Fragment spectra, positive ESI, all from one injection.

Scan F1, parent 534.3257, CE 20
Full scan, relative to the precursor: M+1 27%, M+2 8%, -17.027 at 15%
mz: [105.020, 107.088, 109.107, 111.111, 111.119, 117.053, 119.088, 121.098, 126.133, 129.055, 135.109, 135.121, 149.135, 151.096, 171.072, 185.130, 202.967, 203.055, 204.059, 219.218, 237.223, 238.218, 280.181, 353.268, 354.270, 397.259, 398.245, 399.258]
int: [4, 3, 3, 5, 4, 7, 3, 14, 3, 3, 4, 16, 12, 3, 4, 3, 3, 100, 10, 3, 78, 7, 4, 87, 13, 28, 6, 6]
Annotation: Fragments: 353.268 C21H37O4+, 203.055 C8H11O6+. Tentative composition C26H48NO10+. Confidence 0.75. Retention time: 127 s.

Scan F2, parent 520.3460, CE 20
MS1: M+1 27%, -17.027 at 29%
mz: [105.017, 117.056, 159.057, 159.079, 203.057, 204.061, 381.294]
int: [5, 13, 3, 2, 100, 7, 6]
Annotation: Peaks explained: 117.056 C5H9O3+, 105.017 C3H5O4+. Tentative composition C26H50NO9+. Confidence 0.66. Retention time: 136 s.

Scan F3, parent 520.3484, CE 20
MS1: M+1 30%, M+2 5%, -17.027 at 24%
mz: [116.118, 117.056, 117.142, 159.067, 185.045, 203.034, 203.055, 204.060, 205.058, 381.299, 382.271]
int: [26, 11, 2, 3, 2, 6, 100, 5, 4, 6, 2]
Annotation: Peaks explained: 381.299 C23H41O4+, 203.055 C8H11O6+. Tentative composition C26H50NO9+. Confidence 0.66. Retention time: 134 s.

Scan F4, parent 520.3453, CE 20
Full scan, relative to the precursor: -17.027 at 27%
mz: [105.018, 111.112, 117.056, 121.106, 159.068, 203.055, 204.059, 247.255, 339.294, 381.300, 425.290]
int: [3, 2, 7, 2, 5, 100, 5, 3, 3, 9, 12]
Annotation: Tentative composition C26H50NO9+. Confidence 0.66. Retention time: 137 s.

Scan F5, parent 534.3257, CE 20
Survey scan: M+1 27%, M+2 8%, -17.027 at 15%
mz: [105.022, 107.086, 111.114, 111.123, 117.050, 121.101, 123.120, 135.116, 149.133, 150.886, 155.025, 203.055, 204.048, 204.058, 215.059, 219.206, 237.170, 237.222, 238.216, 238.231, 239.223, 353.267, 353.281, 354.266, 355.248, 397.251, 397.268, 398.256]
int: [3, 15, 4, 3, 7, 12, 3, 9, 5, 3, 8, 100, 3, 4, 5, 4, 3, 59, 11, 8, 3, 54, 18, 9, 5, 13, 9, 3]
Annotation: Peaks explained: 353.281 C25H37O+, 353.267 C21H37O4+, 237.222 C16H29O+, 203.055 C8H11O6+. Tentative composition C26H48NO10+. Confidence 0.75. Retention time: 127 s.

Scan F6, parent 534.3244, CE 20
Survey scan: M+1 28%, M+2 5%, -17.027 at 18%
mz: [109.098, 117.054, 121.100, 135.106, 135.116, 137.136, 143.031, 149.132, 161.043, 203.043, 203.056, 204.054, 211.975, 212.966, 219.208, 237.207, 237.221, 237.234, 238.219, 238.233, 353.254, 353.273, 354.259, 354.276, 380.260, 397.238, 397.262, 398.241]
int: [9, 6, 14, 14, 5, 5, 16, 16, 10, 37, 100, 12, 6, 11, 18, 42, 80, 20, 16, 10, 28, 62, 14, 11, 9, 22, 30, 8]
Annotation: Tentative composition C26H48NO10+. This scan alone may not settle the call. Confidence 0.73. Retention time: 126 s.

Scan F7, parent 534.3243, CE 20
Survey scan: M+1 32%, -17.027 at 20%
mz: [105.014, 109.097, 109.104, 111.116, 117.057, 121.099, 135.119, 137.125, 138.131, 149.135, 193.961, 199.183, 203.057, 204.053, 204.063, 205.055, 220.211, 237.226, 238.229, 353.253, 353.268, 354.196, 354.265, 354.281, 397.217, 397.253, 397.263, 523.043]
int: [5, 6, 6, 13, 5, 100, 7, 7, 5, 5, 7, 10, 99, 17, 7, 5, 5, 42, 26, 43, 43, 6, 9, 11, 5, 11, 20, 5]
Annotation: Tentative composition C26H48NO10+. This scan alone may not settle the call. Confidence 0.73. Retention time: 129 s.

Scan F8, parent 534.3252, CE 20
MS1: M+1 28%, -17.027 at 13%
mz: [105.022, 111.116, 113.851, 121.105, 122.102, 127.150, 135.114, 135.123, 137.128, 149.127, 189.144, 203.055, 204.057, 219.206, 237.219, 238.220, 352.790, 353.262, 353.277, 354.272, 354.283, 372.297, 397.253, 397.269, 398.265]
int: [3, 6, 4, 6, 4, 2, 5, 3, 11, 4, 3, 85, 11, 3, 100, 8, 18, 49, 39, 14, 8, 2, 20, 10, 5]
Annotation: Tentative composition C26H48NO10+. Confidence 0.75. Retention time: 127 s.

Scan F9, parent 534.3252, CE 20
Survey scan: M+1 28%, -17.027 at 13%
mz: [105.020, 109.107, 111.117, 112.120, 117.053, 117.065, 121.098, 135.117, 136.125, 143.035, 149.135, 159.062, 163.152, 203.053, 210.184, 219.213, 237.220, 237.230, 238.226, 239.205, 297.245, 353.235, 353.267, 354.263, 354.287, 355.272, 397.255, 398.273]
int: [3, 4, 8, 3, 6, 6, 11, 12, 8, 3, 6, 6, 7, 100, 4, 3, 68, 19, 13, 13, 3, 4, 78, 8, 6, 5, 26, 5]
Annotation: Tentative composition C26H48NO10+. This scan alone may not settle the call. Confidence 0.73. Retention time: 127 s.

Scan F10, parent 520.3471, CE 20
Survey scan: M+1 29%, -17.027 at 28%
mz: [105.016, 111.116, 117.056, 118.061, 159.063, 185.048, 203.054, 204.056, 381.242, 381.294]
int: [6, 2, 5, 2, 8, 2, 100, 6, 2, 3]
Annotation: Fragments: 203.054 C8H11O6+, 117.056 C5H9O3+. Tentative composition C26H50NO9+. Confidence 0.66. Retention time: 135 s.

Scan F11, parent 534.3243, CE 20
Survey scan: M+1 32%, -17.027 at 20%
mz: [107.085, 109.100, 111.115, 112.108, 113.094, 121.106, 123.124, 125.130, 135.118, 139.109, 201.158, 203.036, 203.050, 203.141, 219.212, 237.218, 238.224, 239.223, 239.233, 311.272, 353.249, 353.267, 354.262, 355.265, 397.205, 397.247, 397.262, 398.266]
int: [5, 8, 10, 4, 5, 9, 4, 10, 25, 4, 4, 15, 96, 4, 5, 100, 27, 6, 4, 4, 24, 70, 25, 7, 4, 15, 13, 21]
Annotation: Tentative composition C26H48NO10+. This scan alone may not settle the call. Confidence 0.73. Retention time: 129 s.

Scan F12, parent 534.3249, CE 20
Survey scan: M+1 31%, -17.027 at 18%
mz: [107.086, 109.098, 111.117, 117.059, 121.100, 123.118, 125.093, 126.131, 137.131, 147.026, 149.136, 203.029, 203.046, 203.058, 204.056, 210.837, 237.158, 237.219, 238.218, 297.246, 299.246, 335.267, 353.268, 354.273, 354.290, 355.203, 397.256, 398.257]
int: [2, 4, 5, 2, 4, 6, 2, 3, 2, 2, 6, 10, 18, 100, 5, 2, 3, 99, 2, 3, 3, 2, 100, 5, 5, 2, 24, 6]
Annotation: Fragments: 397.256 C22H37O6+, 353.268 C21H37O4+, 237.219 C16H29O+, 123.118 C9H15+. Tentative composition C26H48NO10+. Confidence 0.75. Retention time: 128 s.

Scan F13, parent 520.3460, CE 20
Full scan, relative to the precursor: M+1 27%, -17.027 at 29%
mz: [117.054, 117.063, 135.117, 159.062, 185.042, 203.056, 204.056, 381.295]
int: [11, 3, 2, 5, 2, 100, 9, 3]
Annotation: Peaks explained: 203.056 C8H11O6+, 117.054 C5H9O3+. Tentative composition C26H50NO9+. Confidence 0.66. Retention time: 136 s.

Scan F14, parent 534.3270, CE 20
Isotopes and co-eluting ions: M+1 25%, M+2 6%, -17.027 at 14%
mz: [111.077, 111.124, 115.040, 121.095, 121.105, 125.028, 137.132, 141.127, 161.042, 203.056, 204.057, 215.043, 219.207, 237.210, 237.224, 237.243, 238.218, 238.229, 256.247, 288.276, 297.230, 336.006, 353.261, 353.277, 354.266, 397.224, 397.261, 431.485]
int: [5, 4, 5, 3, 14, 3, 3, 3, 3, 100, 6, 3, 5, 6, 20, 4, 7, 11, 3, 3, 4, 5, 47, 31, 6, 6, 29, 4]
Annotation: Main product ions: 238.218 C15H28NO+, 237.224 C16H29O+, 203.056 C8H11O6+, 115.040 C5H7O3+. Tentative composition C26H48NO10+. Confidence 0.75. Retention time: 126 s.

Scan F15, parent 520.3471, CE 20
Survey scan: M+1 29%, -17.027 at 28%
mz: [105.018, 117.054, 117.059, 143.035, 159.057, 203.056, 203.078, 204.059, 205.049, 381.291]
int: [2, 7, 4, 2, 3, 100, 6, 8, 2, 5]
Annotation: Tentative composition C26H50NO9+. Confidence 0.66. Retention time: 135 s.

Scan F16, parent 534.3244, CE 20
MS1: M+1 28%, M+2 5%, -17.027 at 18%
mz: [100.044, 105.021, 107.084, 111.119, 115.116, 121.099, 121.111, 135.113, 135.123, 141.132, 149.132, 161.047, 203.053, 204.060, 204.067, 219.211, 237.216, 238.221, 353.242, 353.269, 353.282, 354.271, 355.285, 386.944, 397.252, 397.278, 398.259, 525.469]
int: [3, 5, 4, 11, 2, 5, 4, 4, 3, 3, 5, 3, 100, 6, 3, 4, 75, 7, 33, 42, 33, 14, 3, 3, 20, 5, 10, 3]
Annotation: Tentative composition C26H48NO10+. Confidence 0.75. Retention time: 126 s.

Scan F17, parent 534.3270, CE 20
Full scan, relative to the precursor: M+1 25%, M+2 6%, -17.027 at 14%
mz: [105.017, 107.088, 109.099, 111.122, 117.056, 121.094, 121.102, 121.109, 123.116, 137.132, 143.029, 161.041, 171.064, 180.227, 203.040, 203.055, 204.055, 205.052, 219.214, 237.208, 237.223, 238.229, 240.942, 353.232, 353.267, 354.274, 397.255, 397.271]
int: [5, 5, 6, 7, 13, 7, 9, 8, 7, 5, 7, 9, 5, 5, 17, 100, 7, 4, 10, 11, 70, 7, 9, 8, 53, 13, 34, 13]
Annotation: Tentative composition C26H48NO10+. This scan alone may not settle the call. Confidence 0.73. Retention time: 126 s.

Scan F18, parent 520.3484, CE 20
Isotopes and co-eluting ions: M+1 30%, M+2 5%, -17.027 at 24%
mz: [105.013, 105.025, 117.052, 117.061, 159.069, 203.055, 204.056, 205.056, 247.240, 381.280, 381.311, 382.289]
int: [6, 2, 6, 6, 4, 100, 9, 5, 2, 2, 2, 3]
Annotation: Tentative composition C26H50NO9+. Confidence 0.66. Retention time: 134 s.

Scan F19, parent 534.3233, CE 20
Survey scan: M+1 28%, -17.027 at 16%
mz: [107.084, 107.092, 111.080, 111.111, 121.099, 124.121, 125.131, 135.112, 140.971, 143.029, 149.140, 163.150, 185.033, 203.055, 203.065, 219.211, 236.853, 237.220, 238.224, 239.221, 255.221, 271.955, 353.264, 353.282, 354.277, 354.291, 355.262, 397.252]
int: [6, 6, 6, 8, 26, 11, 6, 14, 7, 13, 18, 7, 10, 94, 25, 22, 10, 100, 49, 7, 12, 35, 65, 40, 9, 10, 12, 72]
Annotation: Tentative composition C26H48NO10+. This scan alone may not settle the call. Retention time: 125 s.

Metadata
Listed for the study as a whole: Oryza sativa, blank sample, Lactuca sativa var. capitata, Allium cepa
Instrument: Waters Xevo G2 Q-Tof
Sample: organism: Sesamum indicum; tissue: leaf, stem; growth med: soil (promix and vermiculite)
Title: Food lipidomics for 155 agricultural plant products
